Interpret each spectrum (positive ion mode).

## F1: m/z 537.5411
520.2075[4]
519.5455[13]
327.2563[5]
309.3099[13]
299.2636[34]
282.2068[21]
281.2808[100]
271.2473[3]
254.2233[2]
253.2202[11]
The ion is C34H69N2O2+. This scan alone may not settle the call. Some main peaks are unassigned, so the spectrum may be mixed. tR 65.2 min.

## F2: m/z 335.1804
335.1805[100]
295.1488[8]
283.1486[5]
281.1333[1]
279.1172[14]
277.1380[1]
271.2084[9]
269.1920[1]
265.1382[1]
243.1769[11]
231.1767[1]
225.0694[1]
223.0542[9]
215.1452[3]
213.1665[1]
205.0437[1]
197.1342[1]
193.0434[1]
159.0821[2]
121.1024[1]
Precursor loses C4H8 to 279.1172. Ranked ion formulas (unconfirmed): C20H28ClO2+ 0.13. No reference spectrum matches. tR 65.2 min.

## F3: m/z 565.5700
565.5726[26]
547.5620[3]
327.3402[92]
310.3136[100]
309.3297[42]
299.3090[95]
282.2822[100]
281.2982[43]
[M+H]+ of C36H72N2O2; probably N-[2-(hexadecanoylamino)ethyl]octadecanamide, CCCCCCCCCCCCCCCCCC(=O)NCCNC(=O)CCCCCCCCCCCCCCC or a near isomer. (p = 0.73). tR 65.3 min.
Peaks: m/z 565.5726 C36H73N2O2+ precursor; m/z 327.3402 C20H43N2O+; m/z 310.3136 C20H40NO+; m/z 309.3297 C20H41N2+; m/z 299.3090 C18H39N2O+; m/z 282.2822 C18H36NO+; m/z 281.2982 C18H37N2+
Structure candidates for C36H72N2O2 [M+H]+, most likely first: N-[2-(hexadecanoylamino)ethyl]octadecanamide, CCCCCCCCCCCCCCCCCC(=O)NCCNC(=O)CCCCCCCCCCCCCCC, p=73%; something else, p=27%

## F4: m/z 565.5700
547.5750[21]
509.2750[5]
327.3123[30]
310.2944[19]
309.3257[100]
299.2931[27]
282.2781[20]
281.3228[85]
The ion is C36H73N2O2+. This scan alone may not settle the call. tR 65.3 min.

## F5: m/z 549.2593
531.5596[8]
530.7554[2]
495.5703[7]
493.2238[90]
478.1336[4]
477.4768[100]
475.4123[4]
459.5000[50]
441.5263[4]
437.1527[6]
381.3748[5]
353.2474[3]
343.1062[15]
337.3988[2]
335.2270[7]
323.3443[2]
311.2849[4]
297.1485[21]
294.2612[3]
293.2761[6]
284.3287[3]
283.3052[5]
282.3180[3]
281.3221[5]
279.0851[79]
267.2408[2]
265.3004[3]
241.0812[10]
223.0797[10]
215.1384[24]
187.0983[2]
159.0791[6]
Ion formula probably C29H43O6P2+. This scan alone may not settle the call. tR 65.4 min.

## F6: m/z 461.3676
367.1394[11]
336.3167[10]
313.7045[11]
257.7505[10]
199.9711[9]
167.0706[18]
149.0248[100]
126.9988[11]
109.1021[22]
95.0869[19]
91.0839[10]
Ion formula probably C29H49O4+. This scan alone may not settle the call. (p = 0.69). tR 65.5 min.
Peaks: m/z 167.0706 C9H11O3+; m/z 149.0248 C8H5O3+; m/z 109.1021 C8H13+; m/z 95.0869 C7H11+
Structure candidates for C29H48O4 [M+H]+, most likely first: 1-O-decyl 2-O-undecyl benzene-1,2-dicarboxylate, CCCCCCCCCCCOC(=O)c1ccccc1C(=O)OCCCCCCCCCC, p=11%; 1-O-decyl 2-O-(9-methyldecyl) benzene-1,2-dicarboxylate, CCCCCCCCCCOC(=O)c1ccccc1C(=O)OCCCCCCCCC(C)C, p=4%; CCCCCCCCCCCCCCOC(=O)c1ccccc1C(=O)OC(C)CCC(C)C, p=3%; 2-O-(8-methylnonyl) 1-O-undecyl benzene-1,2-dicarboxylate, CCCCCCCCCCCOC(=O)c1ccccc1C(=O)OCCCCCCCC(C)C, p=3%; something else, p=79%

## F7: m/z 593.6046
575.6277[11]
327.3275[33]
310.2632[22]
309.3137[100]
The ion is C38H77N2O2+. This scan alone may not settle the call. tR 65.7 min.

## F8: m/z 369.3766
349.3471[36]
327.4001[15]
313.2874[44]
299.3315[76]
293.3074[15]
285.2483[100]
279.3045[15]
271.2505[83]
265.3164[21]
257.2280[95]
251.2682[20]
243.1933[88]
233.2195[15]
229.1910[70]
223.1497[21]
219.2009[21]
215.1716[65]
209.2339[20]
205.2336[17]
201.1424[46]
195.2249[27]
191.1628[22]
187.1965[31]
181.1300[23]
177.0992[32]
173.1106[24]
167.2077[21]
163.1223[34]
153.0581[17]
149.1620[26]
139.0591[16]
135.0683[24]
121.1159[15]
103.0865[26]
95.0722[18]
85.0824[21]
Ion formula probably C24H49O2+. This scan alone may not settle the call. Some main peaks are unassigned, so the spectrum may be mixed. tR 65.8 min.

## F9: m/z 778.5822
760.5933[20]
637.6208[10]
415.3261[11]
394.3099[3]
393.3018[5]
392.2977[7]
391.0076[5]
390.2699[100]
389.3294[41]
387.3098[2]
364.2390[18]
The ion is C45H81NO7P+. Class: Glycerophospholipids. This scan alone may not settle the call. (p = 0.94). tR 65.8 min.
Peaks: m/z 415.3261 C27H43O3+; m/z 393.3018 C24H41O4+; m/z 390.2699 C23H36NO4+

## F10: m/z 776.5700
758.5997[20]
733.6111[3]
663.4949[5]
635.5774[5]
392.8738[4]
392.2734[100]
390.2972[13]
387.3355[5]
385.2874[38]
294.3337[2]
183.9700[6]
Ion formula probably C45H79NO7P+. This scan alone may not settle the call. (p = 0.72). tR 65.9 min.
Peaks: m/z 663.4949 C43H68O3P+

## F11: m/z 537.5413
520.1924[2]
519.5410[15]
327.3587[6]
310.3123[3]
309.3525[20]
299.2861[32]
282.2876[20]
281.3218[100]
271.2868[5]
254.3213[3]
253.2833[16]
Tentatively N-[2-(hexadecanoylamino)ethyl]hexadecanamide, CCCCCCCCCCCCCCCC(=O)NCCNC(=O)CCCCCCCCCCCCCCC or a related isomer (C34H68N2O2, [M+H]+). Class: Fatty Acyls. This scan alone may not settle the call. (p = 0.52). tR 66.3 min.
Peaks: m/z 309.3525 C22H45+; m/z 281.3218 C20H41+
Structure candidates for C34H68N2O2 [M+H]+, most likely first: N-[2-(hexadecanoylamino)ethyl]hexadecanamide, CCCCCCCCCCCCCCCC(=O)NCCNC(=O)CCCCCCCCCCCCCCC, p=52%; CCCCCCCCCCCCCCCCCC(=O)NCCNC(=O)CCCCCCCCCCCCC (in silico), p=4%; something else, p=44%

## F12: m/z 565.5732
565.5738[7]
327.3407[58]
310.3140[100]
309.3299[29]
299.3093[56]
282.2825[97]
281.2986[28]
[M+H]+ of C36H72N2O2; probably N-[2-(hexadecanoylamino)ethyl]octadecanamide, CCCCCCCCCCCCCCCCCC(=O)NCCNC(=O)CCCCCCCCCCCCCCC or a near isomer. Class: Fatty Acyls. (p = 0.73). tR 66.5 min.
Peaks: m/z 565.5738 C36H73N2O2+ precursor; m/z 327.3407 C20H43N2O+; m/z 310.3140 C20H40NO+; m/z 309.3299 C20H41N2+; m/z 299.3093 C18H39N2O+; m/z 282.2825 C18H36NO+; m/z 281.2986 C18H37N2+
Structure candidates for C36H72N2O2 [M+H]+, most likely first: N-[2-(hexadecanoylamino)ethyl]octadecanamide, CCCCCCCCCCCCCCCCCC(=O)NCCNC(=O)CCCCCCCCCCCCCCC, p=73%; something else, p=27%

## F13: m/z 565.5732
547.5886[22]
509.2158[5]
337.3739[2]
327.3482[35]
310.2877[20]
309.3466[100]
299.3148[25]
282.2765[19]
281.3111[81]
The ion is C36H73N2O2+. This scan alone may not settle the call. tR 66.5 min.

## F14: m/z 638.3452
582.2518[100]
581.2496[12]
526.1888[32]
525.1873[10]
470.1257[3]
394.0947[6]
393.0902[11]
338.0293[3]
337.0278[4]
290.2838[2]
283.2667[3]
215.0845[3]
Ion formula probably C33H54NO7P2+. Another ion of the same compound would help confirm this. Some main peaks are unassigned, so the spectrum may be mixed. tR 66.6 min.

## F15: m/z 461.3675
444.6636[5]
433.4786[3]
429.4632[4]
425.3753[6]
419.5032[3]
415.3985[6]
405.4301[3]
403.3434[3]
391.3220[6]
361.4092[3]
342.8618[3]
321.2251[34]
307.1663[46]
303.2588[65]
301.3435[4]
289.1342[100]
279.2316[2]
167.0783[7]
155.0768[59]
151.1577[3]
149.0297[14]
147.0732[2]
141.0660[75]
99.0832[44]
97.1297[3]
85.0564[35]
Ion formula probably C29H49O4+. This scan alone may not settle the call. Some main peaks are unassigned, so the spectrum may be mixed. tR 66.6 min.

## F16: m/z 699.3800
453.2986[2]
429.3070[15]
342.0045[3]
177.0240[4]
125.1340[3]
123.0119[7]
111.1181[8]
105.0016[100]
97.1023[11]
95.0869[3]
Small ions: 111.1181 C8H15+, 97.1023 C7H13+. No formula scored well. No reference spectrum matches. tR 66.6 min.

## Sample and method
Organism or sample type: Mus musculus
MS platform: LTQ Orbitrap Velos
Preparation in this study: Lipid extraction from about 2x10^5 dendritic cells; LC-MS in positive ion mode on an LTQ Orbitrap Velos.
Study design: Lipidomics of mouse dendritic cells infected with wild-type West Nile virus (NY strain), compared with mock-inoculated and untreated cells. Cells were sampled over a time course from 0 to 24 hours with two biological replicates per condition.
This injection: material: dendritic cells; method: lipidomics, positive mode, LTQ Orbitrap Velos; time: 12 h; treatment: West Nile virus wild type (WNV-NY)
Title: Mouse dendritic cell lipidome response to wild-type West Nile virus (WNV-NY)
